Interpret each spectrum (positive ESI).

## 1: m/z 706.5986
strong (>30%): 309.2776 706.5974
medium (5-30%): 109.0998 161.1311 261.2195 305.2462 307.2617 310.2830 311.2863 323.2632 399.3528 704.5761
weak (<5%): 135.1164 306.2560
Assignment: Candidate ion formulas, none certain: C43H80NO6+ 0.50. If C43H80NO6+: fragment formulas: 309.2776 C20H37O2+, 307.2617 C20H35O2+, 305.2462 C20H33O2+, 261.2195 C18H29O+, 161.1311 C12H17+, 135.1164 C10H15+, 109.0998 C8H13+. Retention 613 s.

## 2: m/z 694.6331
strong (>30%): 309.2782 [C20H37O2+] 311.2945 [C20H39O2+] 312.2976 694.6349 [C43H84NO5+ precursor]
medium (5-30%): 283.2654 [C18H35O2+] 310.2798 313.3008
Assignment: Tentative composition C43H84NO5+. (p = 0.59). Retention 794 s.
Chance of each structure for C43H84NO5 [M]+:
  CCCCCCCCC=CCCCCCCCC(=O)OCC[N+](C)(CCO)CCOC(=O)CCCCCCCCCCCCCCCCC: 48%
  something else: 52%

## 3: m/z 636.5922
strong (>30%): 283.2630 [C18H35O2+] 309.2781 [C20H37O2+]
medium (5-30%): 284.2651 310.2822 311.2935 [C20H39O2+] 633.4363 636.5914 [C40H78NO4+ precursor]
Assignment: Likely formula C40H78NO4 ([M]+, ion C40H78NO4+). Class: Fatty Acyls. (p = 0.87). Retention 713 s.
Chance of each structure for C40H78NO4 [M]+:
  CCCCCCCCC=CCCCCCCCC(=O)OCC[N+](C)(C)CCOC(=O)CCCCCCCCCCCCCCC (in silico): 21%
  something else: 79%

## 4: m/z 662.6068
strong (>30%): 283.2628 [C18H35O2+] 309.2783 [C20H37O2+]
medium (5-30%): 281.2455 [C18H33O2+] 307.2611 [C20H35O2+] 310.2838 311.2923 [C20H39O2+] 659.5097 660.5088 662.6041 [C42H80NO4+ precursor]
Assignment: [M]+ of C42H80NO4; a weak lead is dimethyl-bis[2-[(Z)-octadec-9-enoyl]oxyethyl]azanium, CCCCCCCCC=CCCCCCCCC(=O)OCC[N+](C)(C)CCOC(=O)CCCCCCCC=CCCCCCCCC or something close to it. This scan alone may not settle the call. (p = 0.61). Retention 711 s.
Chance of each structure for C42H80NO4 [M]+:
  dimethyl-bis[2-[(Z)-octadec-9-enoyl]oxyethyl]azanium, CCCCCCCCC=CCCCCCCCC(=O)OCC[N+](C)(C)CCOC(=O)CCCCCCCC=CCCCCCCCC: 61%
  something else: 39%

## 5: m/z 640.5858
strong (>30%): 283.2620 [C18H35O2+]
medium (5-30%): 255.2302 [C16H31O2+] 284.2673 309.2810 [C20H37O2+] 311.2930 [C20H39O2+] 640.5845 [C39H78NO5+ precursor]
weak (<5%): 310.2845 312.2968 637.5406 638.5638
Assignment: Tentative composition C39H78NO5+. Retention 714 s.

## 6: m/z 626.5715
strong (>30%): 255.2319 [C16H31O2+] 269.2473 [C17H33O2+] 283.2635 [C18H35O2+] 626.5713 [C38H76NO5+ precursor]
medium (5-30%): 256.2355 270.2505 284.2666 297.2786 [C19H37O2+]
weak (<5%): 227.2007 241.2143 271.2535 285.2694 298.2806 311.2946
Assignment: Tentative composition C38H76NO5+. Another ion of the same compound would help confirm this. (p = 0.50). Retention 673 s.

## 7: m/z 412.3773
strong (>30%): 311.2934 [C20H39O2+]
medium (5-30%): 312.2978 412.3771 [C25H50NO3+ precursor]
weak (<5%): 313.3000
Assignment: Tentative composition C25H50NO3+. (p = 0.74). Retention 527 s.
Chance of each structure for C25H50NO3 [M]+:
  2-(4-methylmorpholin-4-ium-4-yl)ethyl octadecanoate, CCCCCCCCCCCCCCCCCC(=O)OCC[N+]1(C)CCOCC1: 24%
  something else: 76%

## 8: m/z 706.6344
strong (>30%): 309.2794 [C20H37O2+]
medium (5-30%): 310.2827 311.2926 [C20H39O2+] 706.6338 [C44H84NO5+ precursor]
weak (<5%): 283.2637 307.2628 [C20H35O2+] 312.3001 323.2935 [C21H39O2+] 324.3032
Assignment: Likely formula C44H84NO5 ([M]+, ion C44H84NO5+). (p = 0.76). Retention 716 s.
Chance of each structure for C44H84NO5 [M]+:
  CCCCCCCCC=CCCCCCCCC(=O)OCC[N+](C)(CCOC(=O)CCCCCCCC=CCCCCCCCC)CC(C)O: 9%
  CCCCCCCCC=CCCCCCCCC(=O)OCC[N+](C)(CCOC)CCOC(=O)CCCCCCCC=CCCCCCCCC (in silico): 4%
  CCCCCCCCC=CCCCCCCCC(=O)OCC[N+](C)(CCCO)CCOC(=O)CCCCCCCC=CCCCCCCCC (in silico): 4%
  something else: 83%

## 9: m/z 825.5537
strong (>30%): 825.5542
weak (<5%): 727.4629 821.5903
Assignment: Tentative composition C40H82NaO15+. Another ion of the same compound would help confirm this. Retention 506 s.

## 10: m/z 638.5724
strong (>30%): 255.2317 [C16H31O2+] 281.2475 [C18H33O2+] 283.2632 [C18H35O2+] 309.2785 [C20H37O2+] 638.5712 [C39H76NO5+ precursor]
medium (5-30%): 253.2156 [C16H29O2+] 256.2349 282.2505 284.2660 310.2816 311.2924 [C20H39O2+]
weak (<5%): 254.2175 285.2679 312.2964
Assignment: Likely formula C39H76NO5 ([M]+, ion C39H76NO5+). (p = 0.76). Retention 667 s.
Chance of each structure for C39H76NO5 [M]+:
  CCCCCCCCC=CCCCCCCCC(=O)OCC[N+](C)(CCO)CCOC(=O)CCCCCCCCCCCCC (in silico): 15%
  something else: 85%

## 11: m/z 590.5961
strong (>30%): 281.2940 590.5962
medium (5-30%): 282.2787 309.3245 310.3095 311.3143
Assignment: Candidate ion formulas, none certain: C38H76N3O+ 0.56. If C38H76N3O+: assigned ions: 310.3095 C20H40NO+, 309.3245 C20H41N2+, 282.2787 C18H36NO+, 281.2940 C18H37N2+. Retention 678 s.

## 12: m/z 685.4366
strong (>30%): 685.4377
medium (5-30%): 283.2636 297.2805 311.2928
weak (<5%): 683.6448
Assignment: Tentative composition C42H63NaO4P+. Another ion of the same compound would help confirm this. Retention 811 s.

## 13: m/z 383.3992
strong (>30%): 324.3252 [C21H42NO+]
medium (5-30%): 283.2624 325.3285
weak (<5%): 109.1019 267.2664 284.2675 326.3298
Assignment: [M]+ of C24H51N2O; a weak lead is trimethyl-[3-(octadecanoylamino)propyl]azanium, CCCCCCCCCCCCCCCCCC(=O)NCCC[N+](C)(C)C or something close to it. (p = 0.51). Retention 487 s.
Chance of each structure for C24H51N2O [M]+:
  trimethyl-[3-(octadecanoylamino)propyl]azanium, CCCCCCCCCCCCCCCCCC(=O)NCCC[N+](C)(C)C: 42%
  trimethyl-[2-[methyl(octadecanoyl)amino]ethyl]azanium, CCCCCCCCCCCCCCCCCC(=O)N(C)CC[N+](C)(C)C: 4%
  something else: 54%

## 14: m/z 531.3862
strong (>30%): 531.3862 [C27H56NaO8+ precursor]
medium (5-30%): 311.2946 [C20H39O2+]
weak (<5%): 102.0912 312.2984 408.3396
Assignment: Likely formula C27H56O8 ([M+Na]+, ion C27H56NaO8+). Another ion of the same compound would help confirm this. (p = 0.86). Retention 542 s.

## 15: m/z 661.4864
strong (>30%): 661.4866 [C34H70NaO10+ precursor]
weak (<5%): 283.2627 [C18H35O2+] 311.2925 [C20H39O2+] 541.4099 659.4648
Assignment: Likely formula C34H70O10 ([M+Na]+, ion C34H70NaO10+). Another ion of the same compound would help confirm this. (p = 0.83). Retention 626 s.

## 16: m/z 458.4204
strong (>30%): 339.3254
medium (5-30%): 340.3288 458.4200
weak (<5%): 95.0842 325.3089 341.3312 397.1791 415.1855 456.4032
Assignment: Candidate ion formulas, none certain: C27H56NO4+ 0.63. Retention 548 s.

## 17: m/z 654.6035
strong (>30%): 283.2639 [C18H35O2+]
medium (5-30%): 269.2477 [C17H33O2+] 284.2666 297.2792 [C19H37O2+] 311.2941 [C20H39O2+] 654.6031 [C40H80NO5+ precursor]
weak (<5%): 255.2315 [C16H31O2+] 256.2355 270.2513 285.2688 298.2823 312.2962
Assignment: Tentative composition C40H80NO5+. Retention 711 s.

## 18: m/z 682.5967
strong (>30%): 283.2629 [C18H35O2+] 307.2612 [C20H35O2+] 682.5958 [C41H80NO6+ precursor]
medium (5-30%): 133.0864 144.0757 166.0886 263.2377 [C18H31O+] 284.2662 297.2403 [C18H33O3+] 309.2787 [C20H37O2+] 323.2530 325.2734 [C20H37O3+] 603.4457 680.5791
Assignment: Tentative composition C41H80NO6+. (p = 0.58). Retention 619 s.

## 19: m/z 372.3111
strong (>30%): 253.2161 [C16H29O2+] 254.2472 [C16H32NO+]
medium (5-30%): 255.2496 372.3093 [C21H42NO4+ precursor]
weak (<5%): 99.0427 107.0867 109.1029 121.1023 135.1167 256.2523
Assignment: Tentative composition C21H42NO4+. (p = 0.64). Retention 403 s.
Chance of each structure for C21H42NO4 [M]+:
  CCCCCCCCCCCC(CC(=O)OCC[N+](C)(C)C)OC(C)=O (in silico): 11%
  something else: 89%

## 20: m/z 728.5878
strong (>30%): 133.0858 177.1115 711.5602 [C38H79O11+] 728.5887 [C38H82NO11+ precursor]
medium (5-30%): 141.1648 [C10H21+] 155.1793 [C11H23+] 221.1392 253.2874 [C18H37+] 265.1651 [C12H25O6+] 297.3142 [C20H41O+] 341.3398 [C22H45O2+] 385.3647 [C24H49O3+] 459.2790 [C20H43O11+] 712.5641
Assignment: [M+NH4]+ of C38H78O11; a weak lead is CCCCCCCCCCCCCCCCCCOCCOCCOCCOCCOCCOCCOCCOCCOCCOCCO or something close to it. This scan alone may not settle the call. (p = 0.51). Retention 675 s.
Chance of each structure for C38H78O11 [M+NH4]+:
  CCCCCCCCCCCCCCCCCCOCCOCCOCCOCCOCCOCCOCCOCCOCCOCCO: 31%
  something else: 69%

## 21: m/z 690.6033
strong (>30%): 307.2633 [C20H35O2+] 309.2789 [C20H37O2+] 690.6031 [C43H80NO5+ precursor]
medium (5-30%): 308.2668 310.2817
weak (<5%): 95.0850 109.1007 283.2630 305.2446 311.2885
Assignment: Likely formula C43H80NO5 ([M]+, ion C43H80NO5+). (p = 0.75). Retention 673 s.
Chance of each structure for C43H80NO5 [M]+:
  CCCCCC=CCC=CCCCCCCCC(=O)OCC[N+](C)(CCO)CCOC(=O)CCCCCCCC=CCCCCCCCC: 34%
  something else: 66%

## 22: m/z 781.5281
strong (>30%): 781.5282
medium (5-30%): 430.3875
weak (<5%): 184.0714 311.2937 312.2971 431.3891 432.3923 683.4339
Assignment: Tentative composition C38H78NaO14+. Another ion of the same compound would help confirm this. Retention 507 s.

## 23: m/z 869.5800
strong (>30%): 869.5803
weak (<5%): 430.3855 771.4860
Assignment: Tentative composition C42H86NaO16+. Another ion of the same compound would help confirm this. Retention 506 s.

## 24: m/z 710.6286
strong (>30%): 307.2627 [C20H35O2+] 311.2947 [C20H39O2+] 710.6280 [C43H84NO6+ precursor]
medium (5-30%): 199.1313 [C11H19O3+] 245.2265 [C18H29+] 263.2379 [C18H31O+] 283.2633 [C18H35O2+] 308.2653 309.2784 [C20H37O2+] 312.2979 323.2571 [C20H35O3+] 325.2730 [C20H37O3+] 326.2769 708.6109
Assignment: Tentative composition C43H84NO6+. (p = 0.51). Retention 657 s.

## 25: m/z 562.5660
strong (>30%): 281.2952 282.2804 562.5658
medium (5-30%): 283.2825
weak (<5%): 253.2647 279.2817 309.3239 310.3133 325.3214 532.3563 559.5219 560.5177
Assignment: Candidate ion formulas, none certain: C36H72N3O+ 0.09. Retention 661 s.

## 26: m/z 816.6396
strong (>30%): 133.0856 [C6H13O3+] 177.1115 [C8H17O4+] 799.6151 [C42H87O13+] 816.6388 [C42H90NO13+ precursor]
medium (5-30%): 117.0919 [C6H13O2+] 134.0883 221.1377 [C10H21O5+] 253.2869 [C18H37+] 265.1628 [C12H25O6+] 309.1907 [C14H29O7+] 341.3415 [C22H45O2+] 342.3408 385.3659 [C24H49O3+] 800.6109 [C41H86NO13+]
Assignment: [M+NH4]+ of C42H86O13; a weak lead is CCCCCCCCCCCCCCCCCCOCCOCCOCCOCCOCCOCCOCCOCCOCCOCCOCCOCCO or something close to it. (p = 0.52). Retention 670 s.
Chance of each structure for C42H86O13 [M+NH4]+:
  CCCCCCCCCCCCCCCCCCOCCOCCOCCOCCOCCOCCOCCOCCOCCOCCOCCOCCO: 40%
  CC(CCC(COCCOCCOCCOCCOCCOCCOCCOCCOCCOCCOCCOCCO)C(C)CC(C)(C)C)CC(C)(C)C: 3%
  something else: 57%

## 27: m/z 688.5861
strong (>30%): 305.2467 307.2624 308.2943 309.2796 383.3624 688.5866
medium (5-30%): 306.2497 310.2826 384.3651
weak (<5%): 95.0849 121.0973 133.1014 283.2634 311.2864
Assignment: Tentative composition C41H79NNaO5+. Another ion of the same compound would help confirm this. (p = 0.72). Retention 660 s.

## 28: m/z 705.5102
strong (>30%): 309.2767 705.5113 [C36H74NaO11+ precursor]
medium (5-30%): 184.0728 307.2618 323.2532 [C18H36NaO3+]
weak (<5%): 310.2822 311.2944 [C20H39O2+] 321.2414 703.4923
Assignment: Tentative composition C36H74NaO11+. Another ion of the same compound would help confirm this. (p = 0.67). Retention 625 s.

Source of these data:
Study organism: Homo sapiens
MS platform: maXis
Health: no asthma
Material: child mattress dust
Data set: Mattress Dust
Tags: asthma
MassIVE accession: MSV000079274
